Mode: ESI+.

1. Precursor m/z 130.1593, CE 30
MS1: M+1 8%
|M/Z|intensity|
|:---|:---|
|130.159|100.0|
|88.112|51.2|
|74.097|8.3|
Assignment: Composition C8H20N+; not identified further. Likely class: Organonitrogen compounds. (p = 1.00). Eluted at 241 s.
Assigned peaks: 130.159: precursor; 88.112: C5H14N+; 74.097: C4H12N+

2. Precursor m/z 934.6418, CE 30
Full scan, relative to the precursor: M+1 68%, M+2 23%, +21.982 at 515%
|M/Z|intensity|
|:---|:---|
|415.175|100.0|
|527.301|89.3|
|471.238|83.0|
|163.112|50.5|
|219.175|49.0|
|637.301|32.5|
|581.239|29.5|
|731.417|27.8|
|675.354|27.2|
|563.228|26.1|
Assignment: [M+NH4]+ of C56H84O10, probably CC(C)(C)c1cc(CCC(=O)OCC(CO)(COC(=O)CCc2cc(C(C)(C)C)c(O)c(C(C)(C)C)c2)COC(=O)CCc2cc(C(C)(C)C)c(O)c(C(C)(C)C)c2)cc(C(C)(C)C)c1O. (p = 0.75). Eluted at 239 s.
Chance of each structure for C56H84O10 [M+NH4]+: 0.75 CC(C)(C)c1cc(CCC(=O)OCC(CO)(COC(=O)CCc2cc(C(C)(C)C)c(O)c(C(C)(C)C)c2)COC(=O)CCc2cc(C(C)(C)C)c(O)c(C(C)(C)C)c2)cc(C(C)(C)C)c1O; 0.25 other
Assigned peaks: 637.301: C36H45O10+; 581.239: C32H37O10+; 527.301: C31H43O7+; 471.238: C27H35O7+; 415.175: C23H27O7+; 219.175: C15H23O+ from *Cc1cc(C(C)(C)C)c(O)c(C(C)(C)C)c1; 163.112: C11H15O+

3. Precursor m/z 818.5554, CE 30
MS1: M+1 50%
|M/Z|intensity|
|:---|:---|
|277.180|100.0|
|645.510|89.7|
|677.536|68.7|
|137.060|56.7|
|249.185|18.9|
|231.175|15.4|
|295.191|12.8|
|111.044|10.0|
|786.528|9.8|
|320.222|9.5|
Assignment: Neutral losses: C2H8NO4P to 677.536. By mass alone: 137.060 C8H9O2+, 111.044 C6H7O2+. No formula scored well. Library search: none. Eluted at 241 s.

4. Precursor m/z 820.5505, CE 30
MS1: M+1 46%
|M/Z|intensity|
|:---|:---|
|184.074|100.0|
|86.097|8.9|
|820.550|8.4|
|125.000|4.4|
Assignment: Probably PC 38:7;O, C46H78NO9P, as [M+H]+. (p = 0.89). Eluted at 244 s.
Assigned peaks: 820.550: precursor; 184.074: C5H15NO4P+; 125.000: C2H6O4P+; 86.097: C5H12N+

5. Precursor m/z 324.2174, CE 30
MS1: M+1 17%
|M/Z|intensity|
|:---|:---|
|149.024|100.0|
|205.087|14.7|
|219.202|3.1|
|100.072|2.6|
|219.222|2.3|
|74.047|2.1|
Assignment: Tentatively Dipentyl phthalate, CCCCCOC(=O)c1ccccc1C(=O)OCCCCC or a related isomer (C18H26O4, [M+NH4]+). Likely class: Benzene and substituted derivatives. (p = 0.53). Eluted at 247 s.
Assigned peaks: 149.024: C8H5O3+

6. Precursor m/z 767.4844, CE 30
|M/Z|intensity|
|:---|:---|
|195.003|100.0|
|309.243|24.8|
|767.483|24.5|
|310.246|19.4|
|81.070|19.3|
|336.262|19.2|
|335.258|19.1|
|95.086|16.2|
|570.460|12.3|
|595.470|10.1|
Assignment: Ion formula probably C40H73NaO10P+. (p = 0.50) The spectrum may be mixed. Eluted at 249 s.
Assigned peaks: 767.483: precursor; 335.258: C21H35O3+; 309.243: C19H33O3+; 195.003: C3H9NaO6P+; 95.086: C7H11+; 81.070: C6H9+

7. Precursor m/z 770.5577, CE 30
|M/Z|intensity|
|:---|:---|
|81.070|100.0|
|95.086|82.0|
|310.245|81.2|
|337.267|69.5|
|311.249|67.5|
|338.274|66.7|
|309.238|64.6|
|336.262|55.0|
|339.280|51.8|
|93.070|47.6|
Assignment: By mass alone: 95.086 C7H11+, 93.070 C7H9+, 81.070 C6H9+. No formula scored well. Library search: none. Eluted at 253 s.

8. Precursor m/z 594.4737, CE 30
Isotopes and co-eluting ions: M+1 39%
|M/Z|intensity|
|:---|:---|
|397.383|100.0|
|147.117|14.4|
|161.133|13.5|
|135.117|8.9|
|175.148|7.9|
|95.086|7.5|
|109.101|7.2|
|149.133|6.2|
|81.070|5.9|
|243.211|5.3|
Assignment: Likely Daucosterol, CCC(CCC(C)C1CCC2C3CC=C4CC(OC5OC(CO)C(O)C(O)C5O)CCC4(C)C3CCC12C)C(C)C or a close isomer (C35H60O6, [M+NH4]+). Likely class: Steroids and steroid derivatives. (p = 0.88). Eluted at 240 s.
Chance of each structure for C35H60O6 [M+NH4]+: 0.45 Daucosterol, CCC(CCC(C)C1CCC2C3CC=C4CC(OC5OC(CO)C(O)C(O)C5O)CCC4(C)C3CCC12C)C(C)C; 0.05 CCC(CCC(C)C1CCC2C3CC=C4CC(OC5C(O)C(O)OC(CO)C5O)CCC4(C)C3CCC12C)C(C)C; 0.04 CCC(CCC(C)C1CCC2(C)C3CC=C4CC(OC5OC(CO)C(O)C(O)C5O)CCC4C3CCC12C)C(C)C; 0.46 other
Assigned peaks: 397.383: C29H49+; 243.211: C18H27+; 175.148: C13H19+; 161.133: C12H17+; 149.133: C11H17+; 147.117: C11H15+; 135.117: C10H15+; 109.101: C8H13+; 95.086: C7H11+; 81.070: C6H9+

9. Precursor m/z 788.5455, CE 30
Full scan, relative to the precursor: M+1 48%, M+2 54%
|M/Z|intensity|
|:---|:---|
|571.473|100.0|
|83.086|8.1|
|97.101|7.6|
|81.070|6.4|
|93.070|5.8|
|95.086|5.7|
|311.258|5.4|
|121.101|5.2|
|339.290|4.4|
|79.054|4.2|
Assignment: Ion formula probably C42H79NO10P+. (p = 0.56). Eluted at 241 s.
Assigned peaks: 571.473: C37H63O4+; 339.290: C21H39O3+; 311.258: C19H35O3+; 121.101: C9H13+; 97.101: C7H13+; 95.086: C7H11+; 93.070: C7H9+; 83.086: C6H11+; 81.070: C6H9+; 79.054: C6H7+

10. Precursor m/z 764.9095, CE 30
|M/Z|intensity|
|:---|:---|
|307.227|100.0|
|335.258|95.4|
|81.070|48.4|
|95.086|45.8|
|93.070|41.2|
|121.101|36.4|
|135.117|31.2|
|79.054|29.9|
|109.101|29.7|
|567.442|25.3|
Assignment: By mass alone: 135.117 C10H15+, 121.101 C9H13+, 109.101 C8H13+, 95.086 C7H11+, 93.070 C7H9+, 81.070 C6H9+, 79.054 C6H7+. No formula scored well. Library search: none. The spectrum may be mixed. Eluted at 233 s.

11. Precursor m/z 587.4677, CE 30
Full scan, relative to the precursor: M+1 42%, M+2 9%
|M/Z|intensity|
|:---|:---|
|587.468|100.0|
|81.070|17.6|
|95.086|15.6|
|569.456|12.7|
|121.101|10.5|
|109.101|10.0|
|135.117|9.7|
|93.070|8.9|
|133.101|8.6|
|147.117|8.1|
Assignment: Ion formula probably C37H63O5+. Likely class: Glycerolipids. (p = 0.88). Eluted at 253 s.
Assigned peaks: 587.468: precursor; 569.456: C37H61O4+; 147.117: C11H15+; 135.117: C10H15+; 133.101: C10H13+; 121.101: C9H13+; 109.101: C8H13+; 95.086: C7H11+; 93.070: C7H9+; 81.070: C6H9+

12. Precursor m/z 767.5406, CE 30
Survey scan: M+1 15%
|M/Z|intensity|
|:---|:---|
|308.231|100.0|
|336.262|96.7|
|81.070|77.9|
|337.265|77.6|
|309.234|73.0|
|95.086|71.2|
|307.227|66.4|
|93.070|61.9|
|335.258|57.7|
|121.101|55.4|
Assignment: By mass alone: 121.101 C9H13+, 95.086 C7H11+, 93.070 C7H9+, 81.070 C6H9+. No formula scored well. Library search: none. Eluted at 232 s.

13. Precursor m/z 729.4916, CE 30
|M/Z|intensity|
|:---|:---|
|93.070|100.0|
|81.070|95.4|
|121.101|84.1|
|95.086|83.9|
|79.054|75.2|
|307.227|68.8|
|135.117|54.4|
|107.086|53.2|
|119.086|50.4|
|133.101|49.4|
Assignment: By mass alone: 135.117 C10H15+, 133.101 C10H13+, 121.101 C9H13+, 119.086 C9H11+, 107.086 C8H11+, 95.086 C7H11+, 93.070 C7H9+, 81.070 C6H9+, 79.054 C6H7+. Tentative formulas, best first: C41H70NaO9+ (score 0.09, explains 100%). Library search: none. Eluted at 233 s.

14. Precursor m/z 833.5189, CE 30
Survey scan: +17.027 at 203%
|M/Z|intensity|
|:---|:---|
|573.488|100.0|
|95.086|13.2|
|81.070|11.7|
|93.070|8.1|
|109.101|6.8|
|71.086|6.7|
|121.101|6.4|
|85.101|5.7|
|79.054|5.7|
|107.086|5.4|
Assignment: Tentatively the lipid PI 34:3 (C43H77O13P, [M+H]+). (p = 0.53). Eluted at 240 s.
Assigned peaks: 573.488: C37H65O4+; 121.101: C9H13+; 109.101: C8H13+; 107.086: C8H11+; 95.086: C7H11+; 93.070: C7H9+; 85.101: C6H13+; 81.070: C6H9+; 79.054: C6H7+; 71.086: C5H11+

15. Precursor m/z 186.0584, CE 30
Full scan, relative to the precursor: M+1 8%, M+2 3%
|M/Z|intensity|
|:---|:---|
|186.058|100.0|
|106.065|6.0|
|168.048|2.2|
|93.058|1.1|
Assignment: Ion formula probably C8H12NO2S+. This spectrum alone may not be enough to confirm it. (p = 0.81). Eluted at 246 s.
Assigned peaks: 186.058: precursor; 168.048: C8H10NOS+; 106.065: C7H8N+; 93.058: C6H7N+•

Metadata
Organism: Arabidopsis thaliana
Mass spectrometer: Thermo Q Exactive HF hybrid Orbitrap
Run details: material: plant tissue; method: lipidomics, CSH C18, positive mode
Study: Arabidopsis Nit1 knockout metabolomics
